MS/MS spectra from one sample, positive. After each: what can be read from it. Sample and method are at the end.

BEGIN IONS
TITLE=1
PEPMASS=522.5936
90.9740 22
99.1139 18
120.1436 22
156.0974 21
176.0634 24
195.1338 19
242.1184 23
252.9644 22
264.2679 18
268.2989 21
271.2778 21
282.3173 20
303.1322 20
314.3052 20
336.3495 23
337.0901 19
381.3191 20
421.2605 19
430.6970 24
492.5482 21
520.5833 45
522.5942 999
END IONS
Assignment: Tentative composition C36H76N+. This scan alone may not settle the call. tR 10.9 min.

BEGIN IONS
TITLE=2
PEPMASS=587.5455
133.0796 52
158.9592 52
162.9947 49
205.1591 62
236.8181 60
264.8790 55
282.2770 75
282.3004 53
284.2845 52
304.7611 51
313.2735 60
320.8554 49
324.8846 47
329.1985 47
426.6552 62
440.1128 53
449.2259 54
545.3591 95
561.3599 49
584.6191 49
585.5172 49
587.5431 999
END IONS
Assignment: Tentative composition C36H72N2NaO2+. This ion alone may not settle the call. tR 10.9 min.

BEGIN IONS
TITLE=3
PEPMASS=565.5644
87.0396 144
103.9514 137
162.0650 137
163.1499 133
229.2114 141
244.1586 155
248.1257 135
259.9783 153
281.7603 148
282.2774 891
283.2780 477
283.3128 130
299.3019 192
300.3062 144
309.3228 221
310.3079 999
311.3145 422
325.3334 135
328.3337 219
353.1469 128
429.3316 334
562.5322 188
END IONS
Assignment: Ion formula C36H73N2O2+; adduct and structure open. This scan alone may not settle the call. tR 11.0 min.

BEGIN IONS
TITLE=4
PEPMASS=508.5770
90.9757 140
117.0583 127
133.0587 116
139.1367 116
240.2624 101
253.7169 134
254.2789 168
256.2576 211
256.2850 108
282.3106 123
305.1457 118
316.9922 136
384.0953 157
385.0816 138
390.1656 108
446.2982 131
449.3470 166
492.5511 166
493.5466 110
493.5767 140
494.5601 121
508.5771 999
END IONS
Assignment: Tentative composition C35H74N+. This scan alone may not settle the call. Some main peaks are unassigned, so the spectrum may be mixed. tR 11.0 min.

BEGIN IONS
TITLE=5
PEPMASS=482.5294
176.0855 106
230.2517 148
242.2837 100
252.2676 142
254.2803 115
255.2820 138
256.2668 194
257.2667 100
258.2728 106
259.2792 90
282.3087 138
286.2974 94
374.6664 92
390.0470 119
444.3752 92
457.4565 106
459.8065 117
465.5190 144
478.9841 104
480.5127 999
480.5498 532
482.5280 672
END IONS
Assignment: Ion formula C32H68NO+; adduct and structure open. This scan alone may not settle the call. tR 11.2 min.

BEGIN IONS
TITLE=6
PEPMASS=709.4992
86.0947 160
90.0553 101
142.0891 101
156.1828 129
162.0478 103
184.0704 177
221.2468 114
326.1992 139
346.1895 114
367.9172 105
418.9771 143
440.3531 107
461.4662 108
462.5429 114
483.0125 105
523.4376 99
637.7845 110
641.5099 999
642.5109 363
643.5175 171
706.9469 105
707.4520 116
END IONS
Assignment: By mass alone: 90.0553 C3H8NO2+, 86.0947 C5H12N+. No formula scored well. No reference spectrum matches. tR 11.2 min.

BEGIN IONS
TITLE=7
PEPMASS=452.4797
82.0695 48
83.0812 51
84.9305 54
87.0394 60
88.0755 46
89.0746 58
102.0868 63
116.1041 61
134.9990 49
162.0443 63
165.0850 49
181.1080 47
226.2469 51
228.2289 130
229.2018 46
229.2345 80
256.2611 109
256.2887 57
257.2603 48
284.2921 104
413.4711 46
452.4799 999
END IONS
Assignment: Tentative composition C30H62NO+. This scan alone may not settle the call. tR 11.3 min.

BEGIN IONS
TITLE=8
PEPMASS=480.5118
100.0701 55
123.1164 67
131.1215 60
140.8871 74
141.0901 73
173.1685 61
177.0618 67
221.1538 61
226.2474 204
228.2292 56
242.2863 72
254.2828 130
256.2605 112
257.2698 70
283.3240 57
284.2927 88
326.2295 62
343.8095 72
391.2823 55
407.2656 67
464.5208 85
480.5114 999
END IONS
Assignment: Tentative composition C32H66NO+. This scan alone may not settle the call. tR 11.3 min.

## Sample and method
Organism listed for the study: Homo sapiens
MS platform: maXis
Preparation in this study: Sputum-derived communities cultured in tubes, sectioned by depth, extracted with solvent; LC-MS/MS on a Bruker maXis.
Study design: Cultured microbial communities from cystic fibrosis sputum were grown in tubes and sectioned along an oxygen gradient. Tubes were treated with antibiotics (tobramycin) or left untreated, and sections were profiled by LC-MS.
Material: sputum culture section
Dataset: 3D WinCF Tubes
